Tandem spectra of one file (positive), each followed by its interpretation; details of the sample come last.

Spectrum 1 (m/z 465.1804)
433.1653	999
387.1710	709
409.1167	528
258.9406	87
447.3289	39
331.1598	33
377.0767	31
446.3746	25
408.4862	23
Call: Losses from the precursor: C4H8 to 409.1167. Tentative formulas, best first: C29H25N2O4+, score 0.44. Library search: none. RT 18.2 min.

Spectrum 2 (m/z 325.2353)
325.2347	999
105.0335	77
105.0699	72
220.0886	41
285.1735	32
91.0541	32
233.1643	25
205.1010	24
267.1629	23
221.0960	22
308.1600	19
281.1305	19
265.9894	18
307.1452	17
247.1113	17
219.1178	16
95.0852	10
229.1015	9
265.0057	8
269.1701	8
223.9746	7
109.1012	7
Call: By mass alone: 109.1012 C8H13+, 105.0699 C8H9+, 95.0852 C7H11+, 91.0541 C7H7+. No confident formula. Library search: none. RT 18.2 min.

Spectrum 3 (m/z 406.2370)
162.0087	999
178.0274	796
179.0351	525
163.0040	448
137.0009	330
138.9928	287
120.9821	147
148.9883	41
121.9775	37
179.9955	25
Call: Tentative formulas, best first: C18H36N3O5S+, score 0.17. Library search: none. RT 18.2 min.

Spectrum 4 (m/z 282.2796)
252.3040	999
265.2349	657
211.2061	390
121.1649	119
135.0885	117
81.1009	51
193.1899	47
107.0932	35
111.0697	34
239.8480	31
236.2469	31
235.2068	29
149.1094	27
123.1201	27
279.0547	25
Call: Best ion formula, uncertain: C18H36NO+. RT 18.4 min.

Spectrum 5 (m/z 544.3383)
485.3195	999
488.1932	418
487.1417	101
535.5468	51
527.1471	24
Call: Ion formula C26H52NNaO7P+; adduct and structure open. A better scan would help confirm this. RT 18.4 min.

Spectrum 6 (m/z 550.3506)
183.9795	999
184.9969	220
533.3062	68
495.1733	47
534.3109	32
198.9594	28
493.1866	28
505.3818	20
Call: Tentatively the lipid PC 19:1 (C27H52NO8P, [M+H]+). Another ion of the same compound would help confirm this. RT 18.5 min.

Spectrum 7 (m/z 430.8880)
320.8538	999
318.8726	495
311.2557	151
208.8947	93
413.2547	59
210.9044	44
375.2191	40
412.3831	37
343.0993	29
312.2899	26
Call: Likely inorganic or metal-containing ion. A better scan would help confirm this. RT 18.6 min.

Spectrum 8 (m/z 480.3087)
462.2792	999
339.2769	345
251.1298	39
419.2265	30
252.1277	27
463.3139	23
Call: Ion formula C23H47NO7P+; adduct and structure open. A better scan would help confirm this. Some main peaks are unassigned, so the spectrum may be mixed. RT 18.8 min.

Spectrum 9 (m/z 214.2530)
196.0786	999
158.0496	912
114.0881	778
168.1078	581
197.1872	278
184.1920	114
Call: Ion formula C14H32N+; adduct and structure open. RT 18.8 min.

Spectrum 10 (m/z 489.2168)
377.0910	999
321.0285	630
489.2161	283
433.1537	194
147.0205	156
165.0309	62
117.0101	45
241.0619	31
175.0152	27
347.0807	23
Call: Losses from the precursor: C4H8 to 433.1537. Tentative formulas, best first: C23H39O7P2+, score 0.38; C28H35NaO4P+, score 0.09. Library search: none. RT 18.9 min.

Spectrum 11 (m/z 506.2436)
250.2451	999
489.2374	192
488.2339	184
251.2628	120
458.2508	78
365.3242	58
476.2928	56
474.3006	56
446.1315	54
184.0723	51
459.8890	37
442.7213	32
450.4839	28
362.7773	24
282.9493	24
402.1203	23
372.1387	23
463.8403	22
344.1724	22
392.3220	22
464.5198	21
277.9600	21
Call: Losses from the precursor: H2O to 488.2339. No confident formula. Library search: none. RT 18.9 min.

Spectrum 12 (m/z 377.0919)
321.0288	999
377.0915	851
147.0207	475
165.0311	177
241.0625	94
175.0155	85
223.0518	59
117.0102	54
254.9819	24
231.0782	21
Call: Likely metal adduct ion. RT 18.9 min.

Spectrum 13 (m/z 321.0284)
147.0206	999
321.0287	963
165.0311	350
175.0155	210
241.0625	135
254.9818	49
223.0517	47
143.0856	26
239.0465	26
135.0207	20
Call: Likely metal adduct ion. RT 19.2 min.

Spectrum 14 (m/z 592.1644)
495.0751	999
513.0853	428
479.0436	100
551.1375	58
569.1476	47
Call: Tentative formulas, best first: C25H31NNaO14+, score 0.27; C20H35NO17P+, score 0.14. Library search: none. RT 19.2 min.

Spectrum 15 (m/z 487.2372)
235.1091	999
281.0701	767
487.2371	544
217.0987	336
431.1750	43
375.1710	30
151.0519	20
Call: Tentative formulas, best first: C24H41O6P2+, score 0.81. If right, neutral C24H40O6P2, [M+H]+. Assuming C24H41O6P2+: fragment formulas: 431.1750 C20H33O6P2+, 281.0701 C10H19O5P2+, 217.0987 C10H18O3P+. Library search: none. RT 19.5 min.

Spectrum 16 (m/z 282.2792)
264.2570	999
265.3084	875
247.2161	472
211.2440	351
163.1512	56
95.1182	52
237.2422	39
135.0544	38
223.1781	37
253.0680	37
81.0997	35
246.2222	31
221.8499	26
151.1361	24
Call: Best ion formula, uncertain: C18H36NO+. RT 19.5 min.

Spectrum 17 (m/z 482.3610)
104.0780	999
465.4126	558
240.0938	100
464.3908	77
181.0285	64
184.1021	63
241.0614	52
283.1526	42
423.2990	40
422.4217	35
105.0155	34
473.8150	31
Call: Ion formula C24H53NO6P+; adduct and structure open. A better scan would help confirm this. RT 19.5 min.

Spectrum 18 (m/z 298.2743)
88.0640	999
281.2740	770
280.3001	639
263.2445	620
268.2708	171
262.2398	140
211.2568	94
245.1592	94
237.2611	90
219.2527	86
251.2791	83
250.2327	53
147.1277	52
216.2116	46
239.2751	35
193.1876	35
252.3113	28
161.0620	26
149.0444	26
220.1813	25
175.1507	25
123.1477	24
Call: Best ion formula, uncertain: C18H36NO2+. RT 19.6 min.

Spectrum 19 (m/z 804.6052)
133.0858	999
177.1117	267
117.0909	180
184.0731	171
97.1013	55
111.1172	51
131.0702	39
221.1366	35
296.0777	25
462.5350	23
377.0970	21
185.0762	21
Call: Tentatively CCCCCCCCCCCCCCOCCOCCOCCOCCOCCOCCOCCOCCOCCOCCOCCOCCOCCO or a related isomer (C40H82O14, [M+NH4]+). Likely class: Organooxygen compounds. RT 19.9 min.
Chance of each structure for C40H82O14 [M+NH4]+: CCCCCCCCCCCCCCOCCOCCOCCOCCOCCOCCOCCOCCOCCOCCOCCOCCOCCO, p=0.50; something else, p=0.50
Peak assignments: 97.1013 C7H13+; 111.1172 C8H15+; 117.0909 C6H13O2+; 133.0858 C6H13O3+; 177.1117 C8H17O4+; 184.0731 C9H12O4+•

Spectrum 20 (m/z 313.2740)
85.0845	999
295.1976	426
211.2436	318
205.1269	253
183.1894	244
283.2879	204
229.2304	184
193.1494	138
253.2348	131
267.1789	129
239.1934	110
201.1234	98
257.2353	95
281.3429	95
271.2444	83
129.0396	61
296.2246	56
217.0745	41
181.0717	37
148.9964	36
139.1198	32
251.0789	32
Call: Ion formula C19H37O3+; adduct and structure open. A better scan would help confirm this. RT 20.0 min.

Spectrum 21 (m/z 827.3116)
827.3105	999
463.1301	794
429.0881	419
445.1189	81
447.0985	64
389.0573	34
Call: Likely siloxane background ion. RT 20.2 min.

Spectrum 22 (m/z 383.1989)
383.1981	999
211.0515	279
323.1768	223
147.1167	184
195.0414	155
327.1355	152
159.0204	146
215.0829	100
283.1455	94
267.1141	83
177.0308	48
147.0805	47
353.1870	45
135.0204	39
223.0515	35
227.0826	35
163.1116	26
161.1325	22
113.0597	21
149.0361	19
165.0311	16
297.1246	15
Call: Losses from the precursor: CH2O to 353.1870, C4H8 to 327.1355, C2H4O2 to 323.1768. By mass alone: 161.1325 C12H17+, 147.1167 C11H15+, 113.0597 C6H9O2+. No confident formula. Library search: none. RT 20.3 min.

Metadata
Species: Homo sapiens
Mass spectrometer: LTQ Orbitrap Velos
Strain: Calu-3
Treatment: mock infection
Material: cultured lung cells, lipid extract
Extract: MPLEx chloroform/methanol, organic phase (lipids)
Time: 12 h
Method: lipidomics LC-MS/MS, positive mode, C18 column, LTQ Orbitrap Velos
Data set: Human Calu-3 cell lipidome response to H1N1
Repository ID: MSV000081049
